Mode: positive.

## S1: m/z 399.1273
MAJOR [above 20% of base peak]: 399.1277 [C17H20N4NaO6+ precursor]. MODERATE [5-20%]: 148.0760 [C9H10NO+]	166.0864 [C9H12NO2+]	194.0825 [C11H11N2Na+•]	279.0852. MINOR [below 5%]: 70.0660 [C4H8N+]	84.0814 [C5H10N+]	86.0971 [C5H12N+]	119.0954	144.0087	292.1463.
-> Likely Riboflavin, Cc1cc2nc3c(=O)[nH]c(=O)nc-3n(CC(O)C(O)C(O)CO)c2cc1C (C17H20N4O6, [M+Na]+). (p = 0.82). Elutes at 2.5 min.
Structure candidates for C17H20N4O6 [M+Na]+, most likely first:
0.82 Riboflavin, Cc1cc2nc3c(=O)[nH]c(=O)nc-3n(CC(O)C(O)C(O)CO)c2cc1C
0.18 none of these

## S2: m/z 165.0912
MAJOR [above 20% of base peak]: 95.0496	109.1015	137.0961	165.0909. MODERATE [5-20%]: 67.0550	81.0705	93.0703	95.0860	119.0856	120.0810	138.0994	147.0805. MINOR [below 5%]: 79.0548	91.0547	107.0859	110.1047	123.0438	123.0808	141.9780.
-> Neutral losses: CO to 137.0961. Candidate ion formulas, none certain: C10H13O2+ 0.91. Under C10H13O2+: fragments: 147.0805 C10H11O+, 137.0961 C9H13O+, 119.0856 C9H11+, 109.1015 C8H13+, 107.0859 C8H11+, 95.0860 C7H11+, 95.0496 C6H7O+, 93.0703 C7H9+, 91.0547 C7H7+, 81.0705 C6H9+, 67.0550 C5H7+. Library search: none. Elutes at 2.5 min.

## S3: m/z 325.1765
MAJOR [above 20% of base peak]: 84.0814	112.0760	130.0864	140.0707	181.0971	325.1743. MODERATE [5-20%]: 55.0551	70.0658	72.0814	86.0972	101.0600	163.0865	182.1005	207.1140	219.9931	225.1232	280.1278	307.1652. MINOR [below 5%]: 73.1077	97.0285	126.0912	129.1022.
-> Candidate ion formulas, none certain: C16H25N2O5+ 0.64. If right, neutral C16H24N2O5, [M+H]+. Under C16H25N2O5+: assigned ions: 307.1652 C16H23N2O4+, 225.1232 C11H17N2O3+, 207.1140 C11H15N2O2+, 181.0971 C9H13N2O2+, 163.0865 C9H11N2O+, 140.0707 C7H10NO2+, 130.0864 C6H12NO2+, 129.1022 C6H13N2O+, 126.0912 C7H12NO+, 112.0760 C6H10NO+, 101.0600 C5H9O2+, 97.0285 C5H5O2+, 86.0972 C5H12N+, 84.0814 C5H10N+, 72.0814 C4H10N+, 70.0658 C4H8N+, 55.0551 C4H7+. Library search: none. Elutes at 2.4 min.

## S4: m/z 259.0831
MAJOR [above 20% of base peak]: 259.0825 [C12H11N4O3+ precursor]. MODERATE [5-20%]: 126.0554 [C6H8NO2+]	141.0716	188.0823 [C10H10N3O+ (loss of C2HNO2)]	232.0719 [C11H10N3O3+ (loss of HCN)]. MINOR [below 5%]: 70.0656.
-> C12H11N4O3+; most likely C12H10N4O3 as [M+H]+. No structure assigned. Likely class: Pteridines and derivatives. This scan alone may not settle the call. (p = 0.91). Elutes at 2.3 min.
Structure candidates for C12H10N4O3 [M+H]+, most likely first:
0.09 8-methoxy-7-methyl-1H-benzo[g]pteridine-2,4-dione, COc1cc2nc3[nH]c(=O)[nH]c(=O)c3nc2cc1C
0.06 11-hydroxylumichrome, Cc1cc2nc3[nH]c(=O)[nH]c(=O)c3nc2cc1CO
0.85 none of these

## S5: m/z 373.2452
MAJOR [above 20% of base peak]: 86.0970 [C5H12N+]	129.0661 [C5H9N2O2+]	132.1021 [C6H14NO2+]	196.1442 [C10H18N3O+]	197.1287 [C10H17N2O2+]	214.1542. MODERATE [5-20%]: 50.0567	70.0658 [C4H8N+]	83.0609 [C4H7N2+]	84.0448 [C4H6NO+]	84.0815 [C5H10N+]	101.0717 [C4H9N2O+]	120.0817 [C8H10N+]	129.1025 [C6H13N2O+]	150.9701	169.1344 [C9H17N2O+]	224.1388 [C11H18N3O2+]	242.1501 [C11H20N3O3+]	342.3845	355.2340 [C17H31N4O4+ (loss of H2O)]. MINOR [below 5%]: 65.9601.
-> [M+H]+ of C17H32N4O5; a weak lead is Gln-Leu-Ile, CCC(C)C(NC(=O)C(CC(C)C)NC(=O)C(N)CCC(N)=O)C(=O)O or something close to it. (p = 0.52). Elutes at 2.5 min.
Structure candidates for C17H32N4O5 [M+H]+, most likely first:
0.08 Gln-Ile-Leu, CCC(C)C(NC(=O)C(N)CCC(N)=O)C(=O)NC(CC(C)C)C(=O)O
0.05 Gln-Leu-Ile, CCC(C)C(NC(=O)C(CC(C)C)NC(=O)C(N)CCC(N)=O)C(=O)O
0.05 Gln-Leu-Leu, CC(C)CC(NC(=O)C(CC(C)C)NC(=O)C(N)CCC(N)=O)C(=O)O
0.82 none of these

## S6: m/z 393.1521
MAJOR [above 20% of base peak]: 216.0880 [C10H10N5O+]	240.0880	300.1092 [C14H14N5O3+ (loss of C2H7NO3)]. MODERATE [5-20%]: 70.0659 [C4H8N+]	72.0815 [C4H10N+]	86.0971 [C5H12N+]	116.0708 [C5H10NO2+]	120.0812 [C8H10N+]	166.0858 [C9H12NO2+]	204.0886 [C9H10N5O+]	217.0910	272.1138	375.1402	393.1519 [C16H21N6O6+ precursor]. MINOR [below 5%]: 301.1114.
-> [M+H]+ of C16H20N6O6; best candidate, uncertain: COC(=O)NC(C(=O)OC)C(O)Cc1c(C)nc2n(C)c3nc[nH]c3c(=O)n12. Likely class: Carboxylic acids and derivatives. (p = 0.64). Elutes at 2.4 min.
Structure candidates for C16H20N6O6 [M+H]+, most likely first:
0.64 COC(=O)NC(C(=O)OC)C(O)Cc1c(C)nc2n(C)c3nc[nH]c3c(=O)n12
0.03 COC(=O)NC(CC(O)c1c(C)nc2n(C)c3nc[nH]c3c(=O)n12)C(=O)OC (in silico)
0.33 none of these

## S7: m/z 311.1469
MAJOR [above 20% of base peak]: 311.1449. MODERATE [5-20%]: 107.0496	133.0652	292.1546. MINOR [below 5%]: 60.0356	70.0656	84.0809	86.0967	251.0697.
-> By mass alone: 107.0496 C7H7O+, 86.0967 C5H12N+, 84.0809 C5H10N+, 70.0656 C4H8N+. Commonly read as 86.0967 (leucine or isoleucine immonium), 84.0809 (lysine or pipecolate immonium), 70.0656 (proline immonium), though other structures fit. Formula: undetermined. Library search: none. Elutes at 2.5 min.

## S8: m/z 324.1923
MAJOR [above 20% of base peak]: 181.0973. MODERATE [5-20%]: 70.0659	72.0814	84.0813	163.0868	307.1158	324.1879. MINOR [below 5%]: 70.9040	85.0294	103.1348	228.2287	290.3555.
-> By mass alone: 84.0813 C5H10N+. Candidate ion formulas, none certain: C16H26N3O4+ 0.09. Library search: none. Elutes at 2.5 min.

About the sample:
Organism or sample type: Rattus norvegicus
Instrument: Q Exactive
Preparation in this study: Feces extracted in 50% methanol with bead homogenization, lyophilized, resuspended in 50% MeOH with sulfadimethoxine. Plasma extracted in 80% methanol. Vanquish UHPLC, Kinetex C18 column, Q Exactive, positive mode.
Sample metadata: time: time point 2; method: C18 reverse phase, positive mode, Q Exactive; extract: methanol-water methanol-water (1:1); material: feces; strain: Sprague Dawley; latitude and longitude as deposited: 42.06 N, 87.67 W; treatment: prebiotic diet (GOS and polydextrose)
Project: ONR Primary - Stool and Plasma
